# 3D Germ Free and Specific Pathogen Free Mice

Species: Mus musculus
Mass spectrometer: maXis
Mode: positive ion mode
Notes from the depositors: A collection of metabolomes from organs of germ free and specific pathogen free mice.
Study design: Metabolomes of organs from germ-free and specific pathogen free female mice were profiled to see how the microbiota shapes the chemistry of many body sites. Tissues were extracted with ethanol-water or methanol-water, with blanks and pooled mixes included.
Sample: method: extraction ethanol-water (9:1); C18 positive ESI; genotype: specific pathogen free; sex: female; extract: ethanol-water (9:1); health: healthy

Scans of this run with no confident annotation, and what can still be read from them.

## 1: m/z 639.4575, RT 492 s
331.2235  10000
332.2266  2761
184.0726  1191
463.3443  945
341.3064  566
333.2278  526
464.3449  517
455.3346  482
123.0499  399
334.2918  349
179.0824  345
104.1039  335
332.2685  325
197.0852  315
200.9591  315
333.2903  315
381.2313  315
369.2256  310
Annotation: Ion formula probably C38H64NaO6+. Estimated probability 0.54.
Annotated peaks: m/z 331.2235 C19H32NaO3+; m/z 341.3064 C21H41O3+; m/z 463.3443 C28H47O5+

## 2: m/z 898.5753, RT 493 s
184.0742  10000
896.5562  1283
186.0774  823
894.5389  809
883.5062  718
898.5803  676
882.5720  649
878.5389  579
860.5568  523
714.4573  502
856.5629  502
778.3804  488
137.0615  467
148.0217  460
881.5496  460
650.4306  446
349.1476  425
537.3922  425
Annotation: Ion formula probably C48H85NO12P+. A better scan would help confirm this. Estimated probability 0.79.
Annotated peaks: m/z 349.1476 C15H25O9+; m/z 714.4573 C34H69NO12P+; m/z 881.5496 C48H82O12P+; m/z 898.5803 precursor

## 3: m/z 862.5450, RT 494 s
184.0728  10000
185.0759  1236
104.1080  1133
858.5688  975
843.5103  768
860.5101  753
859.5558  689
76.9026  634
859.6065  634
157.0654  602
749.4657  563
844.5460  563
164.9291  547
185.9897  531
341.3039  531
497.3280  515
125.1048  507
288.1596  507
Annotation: Ion formula probably C44H81NO13P+. A better scan would help confirm this. Estimated probability 0.80.
Annotated peaks: m/z 157.0654 C11H9O+; m/z 288.1596 C17H22NO3+; m/z 341.3039 C21H41O3+

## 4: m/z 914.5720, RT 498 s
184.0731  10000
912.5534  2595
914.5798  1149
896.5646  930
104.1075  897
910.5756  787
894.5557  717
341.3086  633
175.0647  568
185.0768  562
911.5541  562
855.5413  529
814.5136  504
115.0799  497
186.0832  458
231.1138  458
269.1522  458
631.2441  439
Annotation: Likely formula C48H84NO13P ([M+H]+, ion C48H85NO13P+). Class: Glycerophospholipids. Estimated probability 0.78.
Annotated peaks: m/z 104.1075 C5H14NO+; m/z 231.1138 C11H20O3P+; m/z 855.5413 C46H80O12P+; m/z 896.5646 C48H83NO12P+; m/z 914.5798 precursor
Chance of each structure for C48H84NO13P [M+H]+: 0.09 CCCCCC(O)C=CC1OC(O)CC(O)C1CC=CCCCC(=O)OCC(COP(=O)([O-])OCC[N+](C)(C)C)OC(=O)CCCCCCCCCCc1oc(CCC)c(C)c1C; 0.09 CCCCCC(O)C=CC1OC(O)CC(O)C1CC=CCCCC(=O)OC(COC(=O)CCCCCCCCCCc1oc(CCC)c(C)c1C)COP(=O)([O-])OCC[N+](C)(C)C; 0.05 CCCCCc1oc(CCCCCCCCC(=O)OCC(COP(=O)([O-])OCC[N+](C)(C)C)OC(=O)CCCC=CCC2C(O)CC(O)OC2C=CC(O)CCCCC)c(C)c1C; 0.03 CCCCCc1oc(CCCCCCCCC(=O)OC(COC(=O)CCCC=CCC2C(O)CC(O)OC2C=CC(O)CCCCC)COP(=O)([O-])OCC[N+](C)(C)C)c(C)c1C; 0.03 CCCCCC(O)C=CC1C(O)CC(O)C1CC(=O)CCCCC(=O)OC(COC(=O)CCCCCCCCCCc1oc(CCC)c(C)c1C)COP(=O)([O-])OCC[N+](C)(C)C; 0.71 not listed

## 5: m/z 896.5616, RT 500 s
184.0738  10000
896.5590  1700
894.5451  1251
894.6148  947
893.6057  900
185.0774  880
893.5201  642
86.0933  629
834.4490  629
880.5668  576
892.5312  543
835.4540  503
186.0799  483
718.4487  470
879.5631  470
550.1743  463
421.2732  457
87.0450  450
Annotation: Ion formula probably C48H83NO12P+. Class: Glycerophospholipids. Estimated probability 0.62.
Annotated peaks: m/z 87.0450 C4H7O2+; m/z 896.5590 precursor

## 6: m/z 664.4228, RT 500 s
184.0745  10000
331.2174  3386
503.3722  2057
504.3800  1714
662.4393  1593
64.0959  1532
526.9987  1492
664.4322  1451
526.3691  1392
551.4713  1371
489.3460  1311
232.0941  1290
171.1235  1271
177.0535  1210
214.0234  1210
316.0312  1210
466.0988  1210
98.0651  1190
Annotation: Low-mass fragments fit 171.1235 C7H15N4O+.

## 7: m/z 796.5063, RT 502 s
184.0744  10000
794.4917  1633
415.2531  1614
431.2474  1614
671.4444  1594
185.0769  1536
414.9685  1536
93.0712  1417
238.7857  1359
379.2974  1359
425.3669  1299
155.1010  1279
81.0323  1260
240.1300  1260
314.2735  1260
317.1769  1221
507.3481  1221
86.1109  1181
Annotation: Ion formula probably C43H75NO10P+. A better scan would help confirm this.

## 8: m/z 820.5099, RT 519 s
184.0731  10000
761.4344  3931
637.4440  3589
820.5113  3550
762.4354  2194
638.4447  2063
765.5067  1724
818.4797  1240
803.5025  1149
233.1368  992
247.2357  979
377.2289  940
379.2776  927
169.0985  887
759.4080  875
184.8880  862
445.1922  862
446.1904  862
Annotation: Ion formula probably C43H76NNaO10P+. Class: Glycerophospholipids. Another ion of the same compound would help confirm this. Estimated probability 0.80.
Annotated peaks: m/z 377.2289 C20H34NaO5+; m/z 761.4344 C40H67NaO10P+; m/z 762.4354 C39H66NNaO10P+; m/z 803.5025 C43H75NNaO9P+•; m/z 820.5113 precursor

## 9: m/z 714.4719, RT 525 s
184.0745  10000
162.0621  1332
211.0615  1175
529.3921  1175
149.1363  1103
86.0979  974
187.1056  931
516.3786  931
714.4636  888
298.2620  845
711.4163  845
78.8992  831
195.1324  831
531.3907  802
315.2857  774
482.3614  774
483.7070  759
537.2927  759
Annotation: Ion formula probably C38H69NO9P+. A better scan would help confirm this. Estimated probability 0.54.
Annotated peaks: m/z 482.3614 C24H53NO6P+; m/z 516.3786 C28H55NO5P+; m/z 714.4636 precursor

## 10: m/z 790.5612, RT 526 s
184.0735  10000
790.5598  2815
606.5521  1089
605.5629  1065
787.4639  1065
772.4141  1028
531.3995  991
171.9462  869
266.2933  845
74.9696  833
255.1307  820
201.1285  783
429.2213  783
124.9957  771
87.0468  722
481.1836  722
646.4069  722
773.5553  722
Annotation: Ion formula probably C42H81NO10P+. Class: Glycerophospholipids. Estimated probability 0.66.
Annotated peaks: m/z 201.1285 C14H17O+; m/z 605.5629 C36H78O4P+; m/z 646.4069 C33H61NO9P+; m/z 790.5598 precursor

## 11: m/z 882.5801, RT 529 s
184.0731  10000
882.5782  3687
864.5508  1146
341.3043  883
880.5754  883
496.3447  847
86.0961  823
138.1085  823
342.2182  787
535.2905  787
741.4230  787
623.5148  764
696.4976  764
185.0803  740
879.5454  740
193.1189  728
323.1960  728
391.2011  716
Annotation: Ion formula probably C48H85NO11P+. A better scan would help confirm this. Estimated probability 0.84.
Annotated peaks: m/z 86.0961 C5H12N+; m/z 185.0803 C9H13O4+; m/z 341.3043 C21H41O3+; m/z 342.2182 C18H33NO3P+; m/z 391.2011 C22H32O4P+; m/z 496.3447 C31H46NO4+; m/z 696.4976 C39H71NO7P+; m/z 864.5508 C48H81O11P+•

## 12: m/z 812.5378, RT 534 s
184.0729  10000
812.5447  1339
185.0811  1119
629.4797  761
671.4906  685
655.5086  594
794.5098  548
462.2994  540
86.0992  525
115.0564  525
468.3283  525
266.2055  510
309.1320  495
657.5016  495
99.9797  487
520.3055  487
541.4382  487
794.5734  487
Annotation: Tentatively the lipid PS 38:4 (C44H78NO10P, [M+H]+). A better scan would help confirm this. Estimated probability 0.60.
Annotated peaks: m/z 185.0811 C9H13O4+; m/z 309.1320 C16H21O6+; m/z 462.2994 C23H45NO6P+; m/z 520.3055 C25H47NO8P+; m/z 541.4382 C32H62O4P+; m/z 629.4797 C39H65O6+; m/z 657.5016 C41H70O4P+; m/z 671.4906 C41H67O7+; m/z 812.5447 precursor

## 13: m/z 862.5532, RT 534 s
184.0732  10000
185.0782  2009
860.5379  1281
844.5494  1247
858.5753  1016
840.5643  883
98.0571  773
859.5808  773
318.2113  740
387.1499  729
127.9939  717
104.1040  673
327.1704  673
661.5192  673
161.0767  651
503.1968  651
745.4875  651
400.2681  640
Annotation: Tentatively the lipid PC 40:8;O2 (C48H80NO10P, [M+H]+). A better scan would help confirm this. Estimated probability 0.68.
Annotated peaks: m/z 327.1704 C17H28O4P+; m/z 400.2681 C21H38NO6+; m/z 844.5494 C48H79NO9P+

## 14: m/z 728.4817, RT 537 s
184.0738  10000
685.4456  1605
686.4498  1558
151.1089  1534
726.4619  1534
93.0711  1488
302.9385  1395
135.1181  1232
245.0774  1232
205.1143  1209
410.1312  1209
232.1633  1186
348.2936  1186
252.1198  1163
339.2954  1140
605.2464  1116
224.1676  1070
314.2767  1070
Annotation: Ion formula probably C39H71NO9P+. A better scan would help confirm this. Estimated probability 0.71.
Annotated peaks: m/z 245.0774 C7H18O7P+; m/z 685.4456 C37H66O9P+; m/z 686.4498 C37H67O9P+•

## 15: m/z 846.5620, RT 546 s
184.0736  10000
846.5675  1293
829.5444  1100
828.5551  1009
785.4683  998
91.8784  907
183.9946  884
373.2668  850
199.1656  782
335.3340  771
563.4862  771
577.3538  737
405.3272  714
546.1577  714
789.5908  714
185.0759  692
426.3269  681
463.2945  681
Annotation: Likely formula C48H80NO9P ([M+H]+, ion C48H81NO9P+). Class: Glycerophospholipids. Estimated probability 0.74.
Annotated peaks: m/z 463.2945 C27H44O4P+; m/z 828.5551 C48H79NO8P+; m/z 846.5675 precursor

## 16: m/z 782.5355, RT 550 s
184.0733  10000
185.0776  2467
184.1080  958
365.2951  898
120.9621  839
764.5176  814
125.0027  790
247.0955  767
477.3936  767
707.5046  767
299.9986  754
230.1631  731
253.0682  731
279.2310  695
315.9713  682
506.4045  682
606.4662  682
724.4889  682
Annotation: Ion formula probably C43H77NO9P+.
Annotated peaks: m/z 279.2310 C18H31O2+; m/z 477.3936 C30H53O4+; m/z 606.4662 C36H65NO4P+; m/z 707.5046 C41H72O7P+; m/z 724.4889 C40H71NO8P+; m/z 764.5176 C43H75NO8P+

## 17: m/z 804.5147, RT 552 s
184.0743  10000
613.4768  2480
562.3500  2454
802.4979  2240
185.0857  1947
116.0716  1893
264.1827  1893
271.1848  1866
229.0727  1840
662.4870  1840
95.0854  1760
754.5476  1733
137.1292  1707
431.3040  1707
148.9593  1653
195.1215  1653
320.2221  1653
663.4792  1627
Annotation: Ion formula probably C43H76NNaO9P+. A better scan would help confirm this. Estimated probability 0.80.
Annotated peaks: m/z 95.0854 C7H11+; m/z 116.0716 C5H10NO2+; m/z 195.1215 C8H19O5+; m/z 229.0727 C13H11NO3+•; m/z 320.2221 C19H30NO3+

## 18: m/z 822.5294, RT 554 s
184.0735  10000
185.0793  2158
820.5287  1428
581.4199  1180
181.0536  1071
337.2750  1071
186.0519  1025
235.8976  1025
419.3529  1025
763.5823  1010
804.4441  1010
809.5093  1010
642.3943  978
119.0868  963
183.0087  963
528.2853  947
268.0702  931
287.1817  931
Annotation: Likely the lipid PS 39:6 (C45H76NO10P, [M+H]+). Estimated probability 0.74.
Annotated peaks: m/z 186.0519 C4H13NO5P+; m/z 337.2750 C21H37O3+; m/z 419.3529 C27H47O3+

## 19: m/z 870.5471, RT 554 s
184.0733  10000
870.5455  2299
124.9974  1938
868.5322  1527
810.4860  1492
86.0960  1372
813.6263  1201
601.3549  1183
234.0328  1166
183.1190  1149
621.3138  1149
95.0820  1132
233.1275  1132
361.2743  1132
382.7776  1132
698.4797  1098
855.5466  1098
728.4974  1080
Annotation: Likely formula C46H80NO12P ([M+H]+, ion C46H81NO12P+).

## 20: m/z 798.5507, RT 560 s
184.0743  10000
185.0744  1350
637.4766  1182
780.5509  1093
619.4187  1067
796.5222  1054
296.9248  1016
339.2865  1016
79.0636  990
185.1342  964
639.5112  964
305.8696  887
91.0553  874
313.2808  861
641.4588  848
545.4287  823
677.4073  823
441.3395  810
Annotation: Not annotated.

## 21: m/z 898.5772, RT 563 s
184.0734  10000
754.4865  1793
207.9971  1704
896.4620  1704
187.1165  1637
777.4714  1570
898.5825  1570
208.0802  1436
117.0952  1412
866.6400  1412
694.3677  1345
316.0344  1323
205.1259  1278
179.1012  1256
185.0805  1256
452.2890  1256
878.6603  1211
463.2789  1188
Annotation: Ion formula probably C48H85NO12P+.

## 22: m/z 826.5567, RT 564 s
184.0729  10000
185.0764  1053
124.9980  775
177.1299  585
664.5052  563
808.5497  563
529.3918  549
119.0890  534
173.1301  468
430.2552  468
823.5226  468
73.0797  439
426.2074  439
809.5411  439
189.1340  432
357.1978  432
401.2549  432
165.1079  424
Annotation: Likely formula C45H80NO10P ([M+H]+, ion C45H81NO10P+). Class: Glycerophospholipids. Estimated probability 0.72.
Annotated peaks: m/z 401.2549 C21H37O7+; m/z 426.2074 C28H28NO3+; m/z 529.3918 C33H53O5+; m/z 664.5052 C39H71NO5P+; m/z 808.5497 C45H79NO9P+

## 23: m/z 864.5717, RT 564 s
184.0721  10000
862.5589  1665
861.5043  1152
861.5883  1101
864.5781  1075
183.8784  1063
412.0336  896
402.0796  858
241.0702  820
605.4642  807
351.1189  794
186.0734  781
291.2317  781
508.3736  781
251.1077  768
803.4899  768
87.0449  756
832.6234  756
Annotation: Ion formula probably C48H83NO10P+. Class: Glycerophospholipids. Estimated probability 0.74.
Annotated peaks: m/z 87.0449 C4H7O2+; m/z 241.0702 C11H13O6+; m/z 251.1077 C17H15O2+; m/z 291.2317 C19H31O2+; m/z 508.3736 C26H55NO6P+; m/z 864.5781 precursor

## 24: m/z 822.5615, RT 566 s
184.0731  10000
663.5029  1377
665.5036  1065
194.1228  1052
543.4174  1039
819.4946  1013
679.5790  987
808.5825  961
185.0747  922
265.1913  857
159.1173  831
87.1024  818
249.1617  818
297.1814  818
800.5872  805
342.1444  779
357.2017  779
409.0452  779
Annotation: Likely formula C46H80NO9P ([M+H]+, ion C46H81NO9P+). Class: Glycerophospholipids. Estimated probability 0.74.
Annotated peaks: m/z 159.1173 C12H15+; m/z 249.1617 C12H26O3P+; m/z 265.1913 C13H30O3P+; m/z 297.1814 C13H30O5P+; m/z 357.2017 C15H34O7P+; m/z 543.4174 C31H60O5P+; m/z 665.5036 C43H70O3P+

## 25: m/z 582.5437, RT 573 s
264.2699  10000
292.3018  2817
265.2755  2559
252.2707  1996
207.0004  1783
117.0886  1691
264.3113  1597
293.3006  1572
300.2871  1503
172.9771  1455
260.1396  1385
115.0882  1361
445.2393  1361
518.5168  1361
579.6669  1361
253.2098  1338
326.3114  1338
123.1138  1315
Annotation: Ion formula probably C36H72NO4+. Some main peaks are unassigned, so the spectrum may be mixed.
